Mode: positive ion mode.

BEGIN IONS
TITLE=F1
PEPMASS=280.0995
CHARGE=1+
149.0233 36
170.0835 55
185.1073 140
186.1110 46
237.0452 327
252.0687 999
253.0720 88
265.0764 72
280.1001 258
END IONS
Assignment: [M+H]+ of C14H17NO3S; best candidate, uncertain: ethyl 5-(dimethylamino)naphthalene-1-sulfonate, CCOS(=O)(=O)c1cccc2c(N(C)C)cccc12. Likely class: Naphthalenes. Observed at 36.2 min.
Peak assignments: 170.0835: C8H12NO3+ (C6H6S lost); 252.0687: C12H14NO3S+ (C2H4 lost); 280.1001: C14H18NO3S+ (precursor)
Ranked candidates for C14H17NO3S [M+H]+: ethyl 5-(dimethylamino)naphthalene-1-sulfonate, CCOS(=O)(=O)c1cccc2c(N(C)C)cccc12: 0.66; other: 0.34

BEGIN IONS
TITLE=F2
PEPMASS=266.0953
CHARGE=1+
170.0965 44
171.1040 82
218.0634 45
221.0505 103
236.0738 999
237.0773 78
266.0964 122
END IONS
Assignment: Reads as metal adduct ion. Observed at 37.5 min.

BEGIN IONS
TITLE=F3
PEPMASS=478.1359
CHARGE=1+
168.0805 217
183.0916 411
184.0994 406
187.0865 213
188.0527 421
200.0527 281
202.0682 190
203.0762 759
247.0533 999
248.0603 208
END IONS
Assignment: Tentative formulas, best first: C19H28NO11S+ 0.09. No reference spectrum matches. Observed at 38.4 min.

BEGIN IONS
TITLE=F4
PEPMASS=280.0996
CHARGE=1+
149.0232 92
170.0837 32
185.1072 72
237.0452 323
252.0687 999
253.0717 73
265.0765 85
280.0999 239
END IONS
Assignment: [M+H]+ of C14H17NO3S; best candidate, uncertain: ethyl 5-(dimethylamino)naphthalene-1-sulfonate, CCOS(=O)(=O)c1cccc2c(N(C)C)cccc12. Likely class: Naphthalenes. Observed at 39.1 min.
Peak assignments: 149.0232: C8H5O3+ (C6H13NS lost); 252.0687: C12H14NO3S+ (C2H4 lost); 280.0999: C14H18NO3S+ (precursor)
Ranked candidates for C14H17NO3S [M+H]+: ethyl 5-(dimethylamino)naphthalene-1-sulfonate, CCOS(=O)(=O)c1cccc2c(N(C)C)cccc12: 0.66; other: 0.34

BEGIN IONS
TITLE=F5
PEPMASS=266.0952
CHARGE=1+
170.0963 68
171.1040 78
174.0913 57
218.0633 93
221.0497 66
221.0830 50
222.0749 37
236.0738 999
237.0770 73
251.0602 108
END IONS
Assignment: Reads as metal adduct ion. Observed at 40.5 min.

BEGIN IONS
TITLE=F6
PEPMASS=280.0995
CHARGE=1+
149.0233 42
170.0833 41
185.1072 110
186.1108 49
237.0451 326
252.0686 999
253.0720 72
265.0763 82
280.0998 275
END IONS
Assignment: [M+H]+ of C14H17NO3S; best candidate, uncertain: ethyl 5-(dimethylamino)naphthalene-1-sulfonate, CCOS(=O)(=O)c1cccc2c(N(C)C)cccc12. Likely class: Naphthalenes. Observed at 40.7 min.
Peak assignments: 149.0233: C8H5O3+ (C6H13NS lost); 170.0833: C8H12NO3+ (C6H6S lost); 252.0686: C12H14NO3S+ (C2H4 lost); 280.0998: C14H18NO3S+ (precursor)
Ranked candidates for C14H17NO3S [M+H]+: ethyl 5-(dimethylamino)naphthalene-1-sulfonate, CCOS(=O)(=O)c1cccc2c(N(C)C)cccc12: 0.65; other: 0.35

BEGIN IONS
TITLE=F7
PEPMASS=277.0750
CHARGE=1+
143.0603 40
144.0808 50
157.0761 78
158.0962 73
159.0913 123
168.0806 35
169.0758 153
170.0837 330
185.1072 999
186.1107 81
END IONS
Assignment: Likely calcium adduct ion: CaC14H13N4+. Observed at 43.3 min.

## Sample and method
Source given for the study: environmental samples
Study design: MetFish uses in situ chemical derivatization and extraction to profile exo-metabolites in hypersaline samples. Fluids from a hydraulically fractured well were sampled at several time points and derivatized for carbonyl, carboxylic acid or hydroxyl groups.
This injection: method: carbonyl derivatization
Study: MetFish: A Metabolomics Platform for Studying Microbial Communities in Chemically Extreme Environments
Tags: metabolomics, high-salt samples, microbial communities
